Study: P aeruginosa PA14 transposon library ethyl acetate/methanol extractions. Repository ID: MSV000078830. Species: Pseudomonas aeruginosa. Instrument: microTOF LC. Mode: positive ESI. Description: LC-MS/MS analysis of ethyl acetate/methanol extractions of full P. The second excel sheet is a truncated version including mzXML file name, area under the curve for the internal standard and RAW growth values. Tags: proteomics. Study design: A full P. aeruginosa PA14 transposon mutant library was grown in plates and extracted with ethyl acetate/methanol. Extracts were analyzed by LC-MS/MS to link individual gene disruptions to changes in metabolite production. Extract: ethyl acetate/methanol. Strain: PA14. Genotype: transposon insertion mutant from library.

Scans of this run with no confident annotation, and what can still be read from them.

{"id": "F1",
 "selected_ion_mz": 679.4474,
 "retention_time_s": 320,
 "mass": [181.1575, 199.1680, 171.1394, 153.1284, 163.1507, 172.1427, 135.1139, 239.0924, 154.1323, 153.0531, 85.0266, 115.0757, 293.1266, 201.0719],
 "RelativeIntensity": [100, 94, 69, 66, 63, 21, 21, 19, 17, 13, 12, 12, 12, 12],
 "label": ["C12H21O+", "C12H23O2+", "C10H19O2+", "C10H17O+", "", "", "C5H15N2O2+", "", "", "C8H9O3+", "C4H5O2+", "C6H11O2+", "C18H17N2O2+", "C16H9+"]}
Annotation: Tentative composition C44H59N2O4+. Another ion of the same compound would help confirm this.

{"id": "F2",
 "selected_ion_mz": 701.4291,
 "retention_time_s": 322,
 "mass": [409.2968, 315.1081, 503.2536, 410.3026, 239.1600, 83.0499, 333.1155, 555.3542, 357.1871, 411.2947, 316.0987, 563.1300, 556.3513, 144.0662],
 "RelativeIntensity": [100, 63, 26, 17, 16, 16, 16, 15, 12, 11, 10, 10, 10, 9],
 "label": ["", "C18H16N2NaO2+", "", "", "C12H24NaO3+", "C5H7O+", "", "", "C25H25O2+", "C24H40N2NaO2+", "C20H14NO3+", "", "", "C6H10NO3+"]}
Annotation: Tentative composition C44H58N2NaO4+. Another ion of the same compound would help confirm this.

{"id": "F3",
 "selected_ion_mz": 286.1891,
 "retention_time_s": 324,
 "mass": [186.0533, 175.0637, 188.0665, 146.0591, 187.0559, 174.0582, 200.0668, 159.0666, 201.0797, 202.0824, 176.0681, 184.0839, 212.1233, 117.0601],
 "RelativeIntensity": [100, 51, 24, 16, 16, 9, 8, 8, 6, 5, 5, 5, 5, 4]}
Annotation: Likely calcium adduct ion: CaC15H29NNa+.

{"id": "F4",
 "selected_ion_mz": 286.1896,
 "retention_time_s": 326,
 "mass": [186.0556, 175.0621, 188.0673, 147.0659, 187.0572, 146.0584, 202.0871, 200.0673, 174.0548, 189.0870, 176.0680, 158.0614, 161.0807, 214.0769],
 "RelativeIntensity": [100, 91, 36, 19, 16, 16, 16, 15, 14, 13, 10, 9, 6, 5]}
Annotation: Likely calcium adduct ion: CaC15H29NNa+.

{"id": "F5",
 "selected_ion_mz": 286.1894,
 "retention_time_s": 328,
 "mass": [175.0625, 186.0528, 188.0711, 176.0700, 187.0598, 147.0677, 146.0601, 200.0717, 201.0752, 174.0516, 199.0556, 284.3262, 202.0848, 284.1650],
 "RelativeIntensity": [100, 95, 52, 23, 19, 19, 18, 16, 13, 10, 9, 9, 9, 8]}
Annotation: Likely calcium adduct ion: CaC15H29NNa+.

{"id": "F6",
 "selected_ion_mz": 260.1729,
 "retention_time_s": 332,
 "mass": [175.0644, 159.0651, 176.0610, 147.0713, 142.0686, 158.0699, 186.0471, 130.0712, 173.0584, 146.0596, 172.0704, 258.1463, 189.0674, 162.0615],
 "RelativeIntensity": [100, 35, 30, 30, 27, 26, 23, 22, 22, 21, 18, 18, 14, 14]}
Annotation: Likely calcium adduct ion: CaC15H26N+. A better scan would help confirm this.

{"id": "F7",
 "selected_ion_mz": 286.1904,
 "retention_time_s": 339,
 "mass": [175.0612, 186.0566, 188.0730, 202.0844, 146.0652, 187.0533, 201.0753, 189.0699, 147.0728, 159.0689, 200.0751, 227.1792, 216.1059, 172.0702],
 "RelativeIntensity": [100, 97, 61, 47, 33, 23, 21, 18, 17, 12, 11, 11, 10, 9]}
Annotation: Likely calcium adduct ion: CaC15H29NNa+.

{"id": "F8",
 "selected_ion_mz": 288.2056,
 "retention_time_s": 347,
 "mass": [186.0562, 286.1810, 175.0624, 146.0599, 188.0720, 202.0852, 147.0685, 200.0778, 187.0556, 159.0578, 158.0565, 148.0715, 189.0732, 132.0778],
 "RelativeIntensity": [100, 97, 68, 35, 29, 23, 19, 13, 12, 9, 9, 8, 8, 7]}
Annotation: Likely calcium adduct ion: CaC17H30N+.
